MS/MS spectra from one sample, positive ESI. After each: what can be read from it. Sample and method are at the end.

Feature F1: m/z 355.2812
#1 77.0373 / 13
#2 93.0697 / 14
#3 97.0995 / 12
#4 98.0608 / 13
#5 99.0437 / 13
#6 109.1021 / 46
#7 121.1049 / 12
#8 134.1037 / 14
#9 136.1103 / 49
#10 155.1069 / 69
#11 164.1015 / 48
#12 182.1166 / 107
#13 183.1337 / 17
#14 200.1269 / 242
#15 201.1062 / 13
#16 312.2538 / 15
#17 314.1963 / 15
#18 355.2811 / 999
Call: Ion formula C19H40NaO4+; adduct and structure open. Another ion of the same compound would help confirm this. RT = 308 s

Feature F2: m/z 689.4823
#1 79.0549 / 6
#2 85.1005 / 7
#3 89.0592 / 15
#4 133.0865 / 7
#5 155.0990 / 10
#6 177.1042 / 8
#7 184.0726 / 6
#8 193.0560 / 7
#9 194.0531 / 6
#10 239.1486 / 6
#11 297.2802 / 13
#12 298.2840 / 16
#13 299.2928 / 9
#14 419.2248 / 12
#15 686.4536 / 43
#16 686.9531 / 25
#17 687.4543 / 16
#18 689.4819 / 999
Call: By mass alone: 133.0865 C6H13O3+, 89.0592 C4H9O2+, 85.1005 C6H13+, 79.0549 C6H7+. Commonly read as 133.0865 (polyethylene glycol unit), 89.0592 (polyethylene glycol unit), though other structures fit. RT = 362 s

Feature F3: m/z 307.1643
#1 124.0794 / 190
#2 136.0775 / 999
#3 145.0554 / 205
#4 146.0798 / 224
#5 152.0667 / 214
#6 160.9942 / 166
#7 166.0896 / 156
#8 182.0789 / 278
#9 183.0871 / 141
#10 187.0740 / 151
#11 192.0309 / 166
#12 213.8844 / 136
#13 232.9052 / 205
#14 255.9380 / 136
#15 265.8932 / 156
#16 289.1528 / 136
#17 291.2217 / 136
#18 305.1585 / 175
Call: Neutral losses: H2O to 289.1528. RT = 131 s

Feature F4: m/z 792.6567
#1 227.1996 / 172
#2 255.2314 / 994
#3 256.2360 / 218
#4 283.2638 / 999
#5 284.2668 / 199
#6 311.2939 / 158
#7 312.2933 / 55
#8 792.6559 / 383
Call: Tentatively CCCCCCCCCCCCCCCCCC(=O)OCCOCCOCCOCCOCCOCCOCCOC(=O)CCCCCCCCCCC or a related isomer (C44H86O10, [M+NH4]+). Class: Glycerolipids. (p = 0.55). RT = 544 s.
Assigned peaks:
227.1996: C14H27O2+
255.2314: C16H31O2+
283.2638: C18H35O2+
311.2939: C20H39O2+
792.6559: C44H90NO10+ precursor
Candidates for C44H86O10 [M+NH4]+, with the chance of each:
0.55 CCCCCCCCCCCCCCCCCC(=O)OCCOCCOCCOCCOCCOCCOCCOC(=O)CCCCCCCCCCC
0.45 none of these

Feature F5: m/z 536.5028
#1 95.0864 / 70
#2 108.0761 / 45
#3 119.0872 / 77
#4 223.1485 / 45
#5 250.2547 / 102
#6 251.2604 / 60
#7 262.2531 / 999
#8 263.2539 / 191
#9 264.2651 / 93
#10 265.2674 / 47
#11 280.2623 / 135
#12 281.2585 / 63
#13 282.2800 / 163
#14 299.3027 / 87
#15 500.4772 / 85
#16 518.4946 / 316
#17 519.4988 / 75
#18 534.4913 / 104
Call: C34H66NO3+; most likely C34H65NO3 as [M+H]+. No structure assigned. (p = 0.90). RT = 500 s.
Assigned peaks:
262.2531: C18H32N+
280.2623: C18H34NO+
282.2800: C18H36NO+
518.4946: C34H64NO2+ (loss of H2O)

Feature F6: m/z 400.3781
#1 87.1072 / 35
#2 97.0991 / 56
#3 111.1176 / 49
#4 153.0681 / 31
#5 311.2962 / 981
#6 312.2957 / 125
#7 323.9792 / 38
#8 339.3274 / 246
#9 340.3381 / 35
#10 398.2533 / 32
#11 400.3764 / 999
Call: Tentative composition C24H50NO3+. A better scan would help confirm this. RT = 463 s

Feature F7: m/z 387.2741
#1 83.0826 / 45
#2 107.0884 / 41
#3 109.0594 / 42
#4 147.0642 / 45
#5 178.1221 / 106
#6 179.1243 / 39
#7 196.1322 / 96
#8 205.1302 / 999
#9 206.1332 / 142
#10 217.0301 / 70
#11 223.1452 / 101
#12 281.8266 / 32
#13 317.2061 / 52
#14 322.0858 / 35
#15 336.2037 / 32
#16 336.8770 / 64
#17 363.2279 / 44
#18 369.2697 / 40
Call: Tentative composition C20H36N4NaO2+. A better scan would help confirm this. (p = 0.74). RT = 87 s.
Assigned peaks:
147.0642: C5H8N4Na+
178.1221: C11H16NO+
196.1322: C11H18NO2+
205.1302: C10H18N2NaO+

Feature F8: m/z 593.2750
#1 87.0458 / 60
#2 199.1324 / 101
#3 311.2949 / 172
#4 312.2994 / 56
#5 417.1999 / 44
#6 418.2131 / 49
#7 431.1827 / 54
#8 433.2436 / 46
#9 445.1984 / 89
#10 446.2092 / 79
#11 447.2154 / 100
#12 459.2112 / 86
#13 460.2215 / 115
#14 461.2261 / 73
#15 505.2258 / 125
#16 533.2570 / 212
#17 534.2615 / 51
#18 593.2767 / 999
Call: Tentative composition C35H37N4O5+. (p = 0.80). RT = 380 s.
Assigned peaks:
199.1324: C11H19O3+
431.1827: C27H27O5+
445.1984: C28H29O5+
460.2215: C27H30N3O4+
505.2258: C31H29N4O3+ (loss of C4H8O2)
533.2570: C33H33N4O3+ (loss of C2H4O2)
593.2767: C35H37N4O5+ precursor

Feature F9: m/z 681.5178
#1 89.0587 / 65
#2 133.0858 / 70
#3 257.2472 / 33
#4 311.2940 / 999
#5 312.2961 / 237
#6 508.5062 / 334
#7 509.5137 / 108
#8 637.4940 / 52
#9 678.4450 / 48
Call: C36H73O11+; most likely C36H72O11 as [M+H]+. No structure assigned. A better scan would help confirm this. (p = 0.87). RT = 384 s.
Assigned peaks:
89.0587: C4H9O2+
133.0858: C6H13O3+
311.2940: C20H39O2+
Candidates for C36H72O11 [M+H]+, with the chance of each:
0.43 CCCCCCCCCCCCCCCCCC(=O)OCCOCCOCCOCCOCCOCCOCCOCCOCCO
0.57 none of these

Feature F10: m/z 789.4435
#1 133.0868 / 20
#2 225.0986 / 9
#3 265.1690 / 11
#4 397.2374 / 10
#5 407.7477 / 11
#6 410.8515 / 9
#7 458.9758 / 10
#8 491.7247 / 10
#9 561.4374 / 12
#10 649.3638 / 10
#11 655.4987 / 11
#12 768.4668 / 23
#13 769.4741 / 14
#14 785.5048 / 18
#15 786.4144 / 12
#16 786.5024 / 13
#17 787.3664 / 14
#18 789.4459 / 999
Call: Tentative composition C34H70NaO18+. Another ion of the same compound would help confirm this. RT = 149 s

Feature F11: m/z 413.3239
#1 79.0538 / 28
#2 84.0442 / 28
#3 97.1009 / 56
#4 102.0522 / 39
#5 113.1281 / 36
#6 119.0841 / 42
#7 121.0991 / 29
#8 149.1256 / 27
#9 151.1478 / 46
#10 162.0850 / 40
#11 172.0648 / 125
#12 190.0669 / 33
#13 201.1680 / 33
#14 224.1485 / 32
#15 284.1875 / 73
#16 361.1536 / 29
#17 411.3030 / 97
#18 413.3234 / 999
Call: Ion formula C22H46NaO5+; adduct and structure open. Another ion of the same compound would help confirm this. RT = 345 s

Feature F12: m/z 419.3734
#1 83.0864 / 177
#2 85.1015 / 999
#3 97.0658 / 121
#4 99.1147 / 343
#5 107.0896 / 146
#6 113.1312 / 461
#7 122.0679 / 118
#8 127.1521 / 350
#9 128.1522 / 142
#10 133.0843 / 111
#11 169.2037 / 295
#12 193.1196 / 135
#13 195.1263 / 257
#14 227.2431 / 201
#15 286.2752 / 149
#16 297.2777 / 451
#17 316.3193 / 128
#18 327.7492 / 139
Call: By mass alone: 113.1312 C8H17+, 85.1015 C6H13+, 83.0864 C6H11+. RT = 386 s

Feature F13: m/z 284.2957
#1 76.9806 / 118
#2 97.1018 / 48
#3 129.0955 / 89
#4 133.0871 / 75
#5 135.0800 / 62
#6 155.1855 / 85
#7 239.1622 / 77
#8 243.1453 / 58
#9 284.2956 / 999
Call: Tentative composition C18H38NO+. RT = 455 s

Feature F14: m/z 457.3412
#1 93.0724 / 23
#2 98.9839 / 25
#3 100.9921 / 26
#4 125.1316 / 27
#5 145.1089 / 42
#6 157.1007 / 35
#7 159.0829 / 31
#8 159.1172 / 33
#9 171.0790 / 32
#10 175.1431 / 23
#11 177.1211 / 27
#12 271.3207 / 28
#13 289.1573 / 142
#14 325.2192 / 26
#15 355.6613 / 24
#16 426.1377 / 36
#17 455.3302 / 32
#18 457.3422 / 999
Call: Tentative composition C24H51NaO4P+. Another ion of the same compound would help confirm this. RT = 461 s

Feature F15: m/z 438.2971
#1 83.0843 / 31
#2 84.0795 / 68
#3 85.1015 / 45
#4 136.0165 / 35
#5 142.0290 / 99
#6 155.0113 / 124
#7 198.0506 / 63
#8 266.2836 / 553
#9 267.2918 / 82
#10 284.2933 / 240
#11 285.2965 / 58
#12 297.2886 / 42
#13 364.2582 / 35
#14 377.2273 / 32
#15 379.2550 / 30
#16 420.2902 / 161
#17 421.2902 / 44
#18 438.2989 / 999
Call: Tentatively the lipid LPE O-16:1 (C21H44NO6P, [M+H]+). (p = 0.56). RT = 269 s.
Assigned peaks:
85.1015: C6H13+
136.0165: C3H7NO3P+
266.2836: C18H36N+
284.2933: C18H38NO+
364.2582: C18H39NO4P+ (loss of C3H6O2)
438.2989: C21H45NO6P+ precursor

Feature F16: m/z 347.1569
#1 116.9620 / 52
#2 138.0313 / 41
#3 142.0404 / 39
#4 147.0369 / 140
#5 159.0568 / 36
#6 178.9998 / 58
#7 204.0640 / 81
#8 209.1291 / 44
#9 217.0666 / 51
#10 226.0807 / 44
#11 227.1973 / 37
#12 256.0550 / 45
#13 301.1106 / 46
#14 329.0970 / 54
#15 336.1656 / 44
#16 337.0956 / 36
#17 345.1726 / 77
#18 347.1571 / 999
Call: Tentative composition C16H24N2NaO5+. Another ion of the same compound would help confirm this. RT = 141 s

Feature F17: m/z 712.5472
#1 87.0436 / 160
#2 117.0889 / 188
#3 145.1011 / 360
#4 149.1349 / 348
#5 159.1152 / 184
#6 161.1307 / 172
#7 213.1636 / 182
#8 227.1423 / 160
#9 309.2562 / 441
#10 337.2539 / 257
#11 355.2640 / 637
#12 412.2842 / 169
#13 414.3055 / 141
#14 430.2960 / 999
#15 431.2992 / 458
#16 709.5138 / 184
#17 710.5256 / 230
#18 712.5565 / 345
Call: C44H74NO6+; most likely C44H73NO6 as [M+H]+. No structure assigned. Class: Steroids and steroid derivatives. (p = 0.89). RT = 485 s.
Assigned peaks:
87.0436: C4H7O2+
145.1011: C11H13+
213.1636: C16H21+
227.1423: C16H19O+
309.2562: C23H33+
337.2539: C24H33O+
355.2640: C24H35O2+
412.2842: C26H38NO3+
430.2960: C26H40NO4+
712.5565: C44H74NO6+ precursor
Candidates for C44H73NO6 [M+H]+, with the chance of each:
0.16 CCCCCCCCC=CCCCCCCCC(=O)OC1CCC2(C)C(CCC3C2CC(=O)C2(C)C(C(C)CCC(=O)NCC(=O)O)CCC32)C1 (in silico)
0.84 none of these

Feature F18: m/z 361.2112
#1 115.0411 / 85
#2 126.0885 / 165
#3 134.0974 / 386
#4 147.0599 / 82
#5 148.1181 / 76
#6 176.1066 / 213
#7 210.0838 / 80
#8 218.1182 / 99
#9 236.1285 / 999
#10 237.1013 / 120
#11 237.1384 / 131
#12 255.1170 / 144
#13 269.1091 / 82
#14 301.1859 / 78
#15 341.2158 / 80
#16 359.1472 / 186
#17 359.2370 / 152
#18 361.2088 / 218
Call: Tentative composition C20H29N2O4+. RT = 171 s

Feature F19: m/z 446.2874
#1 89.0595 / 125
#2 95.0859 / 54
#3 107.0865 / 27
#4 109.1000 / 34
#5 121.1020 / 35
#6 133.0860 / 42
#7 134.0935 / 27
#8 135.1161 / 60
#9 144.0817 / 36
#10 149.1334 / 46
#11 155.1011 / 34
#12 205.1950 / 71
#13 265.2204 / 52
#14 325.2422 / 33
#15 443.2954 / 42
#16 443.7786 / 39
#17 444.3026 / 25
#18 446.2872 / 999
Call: By mass alone: 135.1161 C10H15+, 133.0860 C6H13O3+, 121.1020 C9H13+, 95.0859 C7H11+, 89.0595 C4H9O2+. Commonly read as 133.0860 (polyethylene glycol unit), 89.0595 (polyethylene glycol unit), though other structures fit. RT = 272 s

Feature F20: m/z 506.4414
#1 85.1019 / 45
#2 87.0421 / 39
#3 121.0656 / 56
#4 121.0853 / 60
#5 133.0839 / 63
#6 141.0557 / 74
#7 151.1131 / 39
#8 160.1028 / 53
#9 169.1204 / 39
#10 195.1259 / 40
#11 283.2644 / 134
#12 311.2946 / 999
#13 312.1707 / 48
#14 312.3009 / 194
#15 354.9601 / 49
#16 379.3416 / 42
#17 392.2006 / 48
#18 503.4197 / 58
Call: By mass alone: 121.0853 C5H13O3+, 121.0656 C8H9O+. RT = 406 s

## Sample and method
Sample origin: Homo sapiens
Acquired on: maXis
Preparation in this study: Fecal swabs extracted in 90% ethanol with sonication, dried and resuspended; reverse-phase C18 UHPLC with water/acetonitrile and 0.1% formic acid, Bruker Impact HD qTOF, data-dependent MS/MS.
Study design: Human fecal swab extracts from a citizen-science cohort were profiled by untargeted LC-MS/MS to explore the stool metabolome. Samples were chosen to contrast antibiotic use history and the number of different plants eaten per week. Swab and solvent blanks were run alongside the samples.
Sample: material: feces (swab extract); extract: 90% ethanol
Data set: AMG 500 09202016
